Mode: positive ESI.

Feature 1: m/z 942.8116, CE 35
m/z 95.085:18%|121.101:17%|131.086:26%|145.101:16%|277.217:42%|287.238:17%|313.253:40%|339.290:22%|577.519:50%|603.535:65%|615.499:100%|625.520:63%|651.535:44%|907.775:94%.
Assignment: Tentative composition C59H108NO7+. Retention time: 10.9 min.
Peaks:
  907.775 C59H103O6+
  625.520 C41H69O4+
  615.499 C39H67O5+
  603.535 C39H71O4+
  577.519 C37H69O4+
  339.290 C21H39O3+
  313.253 C22H33O+
  287.238 C20H31O+
  277.217 C18H29O2+
  145.101 C11H13+
  131.086 C10H11+
  121.101 C9H13+
  95.085 C7H11+

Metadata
Organism or sample type: Homo sapiens
MS platform: Obitrap ID-X Tribrid
Method: reversed-phase C18, positive ESI, lipidomics
Clinical group: deceased body donor
Decomposition stage: Fresh
Material: tibial bone
Time: 2-10 days (fresh, pre-placement)
Study: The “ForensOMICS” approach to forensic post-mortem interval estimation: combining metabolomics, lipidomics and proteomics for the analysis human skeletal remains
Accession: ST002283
